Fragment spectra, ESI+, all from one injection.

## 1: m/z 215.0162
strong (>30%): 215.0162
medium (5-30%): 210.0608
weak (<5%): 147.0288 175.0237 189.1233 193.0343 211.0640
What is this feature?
Ion formula C6H8NaO7+; adduct and structure open. This ion alone may not settle the call.

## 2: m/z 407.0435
strong (>30%): 195.0503 [C6H11O7+] 215.0168 [C6H8NaO7+] 301.0404 [C8H13O12+] 371.0112 389.0200
Identity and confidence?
[2M+Na]+ of C6H8O7, probably Citric acid, O=C(O)CC(O)(CC(=O)O)C(=O)O. Likely class: Carboxylic acids and derivatives. This ion alone may not settle the call. (p = 0.76).

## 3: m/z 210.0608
strong (>30%): 129.0183 [C5H5O4+ loss of CH7NO3] 147.0289 [C5H7O5+ loss of CH5NO2] 157.0133 [C6H5O5+ loss of 2 H2O + NH3] 175.0238 [C6H7O6+ loss of H2O + NH3] 193.0342 [C6H9O7+ loss of NH3]
medium (5-30%): 139.0029 143.0717 210.0609 [C6H12NO7+ (precursor)]
Identity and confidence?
[M+NH4]+ of C6H8O7, probably Citric acid, O=C(O)CC(O)(CC(=O)O)C(=O)O. (p = 0.82).
Candidates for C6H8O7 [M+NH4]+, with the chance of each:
Citric acid, O=C(O)CC(O)(CC(=O)O)C(=O)O (82%)
Isocitric acid, O=C(O)CC(C(=O)O)C(O)C(=O)O (3%)
not listed (15%)

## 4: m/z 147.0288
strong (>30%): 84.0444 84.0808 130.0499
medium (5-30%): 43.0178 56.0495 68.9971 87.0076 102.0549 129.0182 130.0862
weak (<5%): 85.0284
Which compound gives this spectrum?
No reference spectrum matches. No confident formula. Precursor loses H2O to 129.0182. Small ions: 129.0182 C5H5O4+, 87.0076 C3H3O3+, 84.0444 C4H6NO+, 43.0178 C2H3O+.

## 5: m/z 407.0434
strong (>30%): 195.0503 [C6H11O7+] 215.0167 [C6H8NaO7+] 389.0209
medium (5-30%): 145.0350 185.0664 [C5H13O7+] 213.0617 239.0401 [C7H11O9+] 257.0514 [C7H13O10+] 301.0418 345.0307 [C9H13O14+ loss of C3H3Na] 371.0094
What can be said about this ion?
[2M+Na]+ of C6H8O7, probably Citric acid, O=C(O)CC(O)(CC(=O)O)C(=O)O. Likely class: Carboxylic acids and derivatives. This ion alone may not settle the call. (p = 0.76).

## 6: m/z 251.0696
strong (>30%): 84.0444 [C4H6NO+] 122.0271 [C3H8NO2S+] 130.0500 [C5H8NO3+] 251.0699 [C8H15N2O5S+ (precursor)]
medium (5-30%): 234.0432 [C8H12NO5S+ loss of NH3]
What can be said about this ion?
[M+H]+ of C8H14N2O5S, probably gamma-Glutamylcysteine, NC(CCC(=O)NC(CS)C(=O)O)C(=O)O. (p = 0.81).
Candidates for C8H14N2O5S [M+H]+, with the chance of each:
gamma-Glutamylcysteine, NC(CCC(=O)NC(CS)C(=O)O)C(=O)O (81%)
not listed (19%)

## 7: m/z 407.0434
strong (>30%): 215.0164 [C6H8NaO7+]
medium (5-30%): 145.0350 185.0664 [C5H13O7+] 195.0506 [C6H11O7+] 213.0613 [C6H13O8+] 239.0403 [C7H11O9+] 257.0505 [C7H13O10+] 301.0408 [C8H13O12+] 371.0062 389.0207
weak (<5%): 62.9045 117.0404 127.0239 [C2H7O6+] 167.0568 211.0450 283.0299 [C8H11O11+] 303.0202 345.0314
Annotation?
[2M+Na]+ of C6H8O7, probably Citric acid, O=C(O)CC(O)(CC(=O)O)C(=O)O. This ion alone may not settle the call. (p = 0.76).

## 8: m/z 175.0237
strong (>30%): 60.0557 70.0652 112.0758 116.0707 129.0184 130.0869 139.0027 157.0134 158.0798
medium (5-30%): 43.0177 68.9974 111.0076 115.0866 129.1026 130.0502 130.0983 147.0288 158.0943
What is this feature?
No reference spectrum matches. No confident formula. Precursor loses H2O to 157.0134, 2 H2O to 139.0027, CH2O2 to 129.0184, CH2O2 + H2O to 111.0076. Small ions: 157.0134 C6H5O5+, 147.0288 C5H7O5+, 129.0184 C5H5O4+, 111.0076 C5H3O3+, 43.0177 C2H3O+.

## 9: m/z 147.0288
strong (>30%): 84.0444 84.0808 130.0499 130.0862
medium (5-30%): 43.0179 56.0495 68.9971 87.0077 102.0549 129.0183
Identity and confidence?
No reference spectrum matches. No confident formula. Precursor loses H2O to 129.0183. Small ions: 129.0183 C5H5O4+, 87.0077 C3H3O3+, 84.0444 C4H6NO+, 43.0179 C2H3O+.

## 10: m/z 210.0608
strong (>30%): 129.0183 [C5H5O4+ loss of CH7NO3] 147.0290 [C5H7O5+ loss of CH5NO2] 157.0135 [C6H5O5+ loss of 2 H2O + NH3] 175.0237 [C6H7O6+ loss of H2O + NH3] 193.0345 [C6H9O7+ loss of NH3]
medium (5-30%): 139.0029 143.0717 210.0606 [C6H12NO7+ (precursor)]
What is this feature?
[M+NH4]+ of C6H8O7, probably Citric acid, O=C(O)CC(O)(CC(=O)O)C(=O)O. (p = 0.82).
Candidates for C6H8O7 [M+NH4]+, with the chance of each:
Citric acid, O=C(O)CC(O)(CC(=O)O)C(=O)O (82%)
Isocitric acid, O=C(O)CC(C(=O)O)C(O)C(=O)O (3%)
not listed (15%)

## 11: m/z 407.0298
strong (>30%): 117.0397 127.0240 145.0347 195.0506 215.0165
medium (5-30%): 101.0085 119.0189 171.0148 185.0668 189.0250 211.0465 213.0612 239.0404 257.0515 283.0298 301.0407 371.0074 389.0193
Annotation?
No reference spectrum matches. Candidate ion formulas, none certain: C18H10F3N2O4S+ (79% of fragment height). Top candidate: [M+H]+ of C18H9F3N2O4S. Precursor loses H2O to 389.0193.

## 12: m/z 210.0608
strong (>30%): 129.0184 [C5H5O4+ loss of CH7NO3] 147.0288 [C5H7O5+ loss of CH5NO2] 157.0134 [C6H5O5+ loss of 2 H2O + NH3] 175.0238 [C6H7O6+ loss of H2O + NH3] 193.0342 [C6H9O7+ loss of NH3]
medium (5-30%): 210.0603 [C6H12NO7+ (precursor)]
What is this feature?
[M+NH4]+ of C6H8O7, probably Citric acid, O=C(O)CC(O)(CC(=O)O)C(=O)O. (p = 0.82).
Candidates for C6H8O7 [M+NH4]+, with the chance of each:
Citric acid, O=C(O)CC(O)(CC(=O)O)C(=O)O (82%)
Isocitric acid, O=C(O)CC(C(=O)O)C(O)C(=O)O (3%)
not listed (15%)

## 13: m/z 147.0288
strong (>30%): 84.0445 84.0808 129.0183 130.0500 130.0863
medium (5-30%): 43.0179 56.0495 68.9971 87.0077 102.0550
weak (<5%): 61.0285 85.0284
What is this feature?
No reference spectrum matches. No confident formula. Precursor loses H2O to 129.0183, C2H4O2 to 87.0077. Small ions: 129.0183 C5H5O4+, 87.0077 C3H3O3+, 84.0445 C4H6NO+, 43.0179 C2H3O+.

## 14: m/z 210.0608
strong (>30%): 129.0183 [C5H5O4+ loss of CH7NO3] 147.0290 [C5H7O5+ loss of CH5NO2] 157.0134 [C6H5O5+ loss of 2 H2O + NH3] 175.0239 [C6H7O6+ loss of H2O + NH3] 193.0340 [C6H9O7+ loss of NH3]
medium (5-30%): 139.0025 143.0717 210.0598 [C6H12NO7+ (precursor)]
Best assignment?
[M+NH4]+ of C6H8O7, probably Citric acid, O=C(O)CC(O)(CC(=O)O)C(=O)O. (p = 0.82).
Candidates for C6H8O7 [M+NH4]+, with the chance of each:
Citric acid, O=C(O)CC(O)(CC(=O)O)C(=O)O (82%)
Isocitric acid, O=C(O)CC(C(=O)O)C(O)C(=O)O (3%)
not listed (15%)

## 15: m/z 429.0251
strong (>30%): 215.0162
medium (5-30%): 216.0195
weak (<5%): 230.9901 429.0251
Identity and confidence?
Possibly a dimer of the ion at 215.0162. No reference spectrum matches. Candidate ion formulas, none certain: C10H18N2NaO11S2+ (94% of fragment height).

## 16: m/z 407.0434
strong (>30%): 195.0505 [C6H11O7+] 215.0166 [C6H8NaO7+] 301.0405 [C8H13O12+] 389.0207
medium (5-30%): 145.0347 185.0656 [C5H13O7+] 213.0609 [C6H13O8+] 239.0397 [C7H11O9+] 371.0100
Best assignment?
[2M+Na]+ of C6H8O7, probably Citric acid, O=C(O)CC(O)(CC(=O)O)C(=O)O. This ion alone may not settle the call. (p = 0.76).

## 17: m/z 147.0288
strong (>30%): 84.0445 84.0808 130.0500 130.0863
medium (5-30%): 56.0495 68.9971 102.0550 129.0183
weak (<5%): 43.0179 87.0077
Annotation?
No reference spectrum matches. No confident formula. Precursor loses H2O to 129.0183. Small ions: 129.0183 C5H5O4+, 84.0445 C4H6NO+.

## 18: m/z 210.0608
strong (>30%): 129.0184 [C5H5O4+ loss of CH7NO3] 147.0290 [C5H7O5+ loss of CH5NO2] 175.0239 [C6H7O6+ loss of H2O + NH3] 193.0345 [C6H9O7+ loss of NH3] 210.0611 [C6H12NO7+ (precursor)]
medium (5-30%): 139.0029 143.0724 157.0133 [C6H5O5+ loss of 2 H2O + NH3]
Which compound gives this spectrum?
[M+NH4]+ of C6H8O7, probably Citric acid, O=C(O)CC(O)(CC(=O)O)C(=O)O. (p = 0.82).
Candidates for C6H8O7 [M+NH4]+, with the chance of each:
Citric acid, O=C(O)CC(O)(CC(=O)O)C(=O)O (82%)
Isocitric acid, O=C(O)CC(C(=O)O)C(O)C(=O)O (3%)
not listed (15%)

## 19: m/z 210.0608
strong (>30%): 129.0184 [C5H5O4+ loss of CH7NO3] 147.0290 [C5H7O5+ loss of CH5NO2] 157.0133 [C6H5O5+ loss of 2 H2O + NH3] 175.0239 [C6H7O6+ loss of H2O + NH3] 193.0344 [C6H9O7+ loss of NH3]
medium (5-30%): 139.0028 210.0607 [C6H12NO7+ (precursor)]
Best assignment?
[M+NH4]+ of C6H8O7, probably Citric acid, O=C(O)CC(O)(CC(=O)O)C(=O)O. Likely class: Carboxylic acids and derivatives. (p = 0.82).
Candidates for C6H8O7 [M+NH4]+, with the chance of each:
Citric acid, O=C(O)CC(O)(CC(=O)O)C(=O)O (82%)
Isocitric acid, O=C(O)CC(C(=O)O)C(O)C(=O)O (3%)
not listed (15%)

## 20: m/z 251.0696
strong (>30%): 84.0444 [C4H6NO+] 122.0272 [C3H8NO2S+] 130.0500 [C5H8NO3+] 251.0699 [C8H15N2O5S+ (precursor)]
Best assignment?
[M+H]+ of C8H14N2O5S, probably gamma-Glutamylcysteine, NC(CCC(=O)NC(CS)C(=O)O)C(=O)O. (p = 0.80).
Candidates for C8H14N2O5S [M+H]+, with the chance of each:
gamma-Glutamylcysteine, NC(CCC(=O)NC(CS)C(=O)O)C(=O)O (80%)
not listed (20%)

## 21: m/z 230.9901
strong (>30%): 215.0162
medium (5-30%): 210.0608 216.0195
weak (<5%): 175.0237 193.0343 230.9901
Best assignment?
Ion formula C6H8KO7+; adduct and structure open. This ion alone may not settle the call. Some main peaks are unassigned, so the spectrum may be mixed.

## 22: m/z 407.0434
strong (>30%): 195.0507 [C6H11O7+] 215.0165 [C6H8NaO7+] 301.0417 371.0102 389.0201
medium (5-30%): 145.0341 213.0615 [C6H13O8+] 239.0400 [C7H11O9+]
Identity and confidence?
[2M+Na]+ of C6H8O7, probably Citric acid, O=C(O)CC(O)(CC(=O)O)C(=O)O. This ion alone may not settle the call. (p = 0.76).

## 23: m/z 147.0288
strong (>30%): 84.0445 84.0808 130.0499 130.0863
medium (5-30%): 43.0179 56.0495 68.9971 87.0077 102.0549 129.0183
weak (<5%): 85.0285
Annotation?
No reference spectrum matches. No confident formula. Precursor loses H2O to 129.0183. Small ions: 129.0183 C5H5O4+, 87.0077 C3H3O3+, 84.0445 C4H6NO+, 43.0179 C2H3O+.

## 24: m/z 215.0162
strong (>30%): 215.0163 [C6H8NaO7+ (precursor)]
weak (<5%): 58.0650 169.0108 [C5H6NaO5+ loss of CH2O2]
Annotation?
Tentatively Citric acid, O=C(O)CC(O)(CC(=O)O)C(=O)O (C6H8O7, [M+Na]+). A better scan would help confirm this. (p = 0.53).
Candidates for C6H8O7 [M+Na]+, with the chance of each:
Citric acid, O=C(O)CC(O)(CC(=O)O)C(=O)O (53%)
Isocitric acid, O=C(O)CC(C(=O)O)C(O)C(=O)O (13%)
Glucaro-1,4-lactone, O=C1OC(C(O)C(=O)O)C(O)C1O (5%)
3-hydroxypropane-1,1,3-tricarboxylic acid, O=C(O)C(O)CC(C(=O)O)C(=O)O (3%)
5-dehydro-4-deoxy-glucaric acid, O=C(O)C(=O)CC(O)C(O)C(=O)O (3%)
not listed (23%)

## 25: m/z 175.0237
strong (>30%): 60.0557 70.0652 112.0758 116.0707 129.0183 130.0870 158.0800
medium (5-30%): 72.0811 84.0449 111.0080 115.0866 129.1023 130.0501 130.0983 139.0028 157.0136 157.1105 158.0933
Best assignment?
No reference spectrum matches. No confident formula. Precursor loses H2O to 157.0136, 2 H2O to 139.0028, CH2O2 to 129.0183. Small ions: 157.0136 C6H5O5+, 129.0183 C5H5O4+, 111.0080 C5H3O3+.
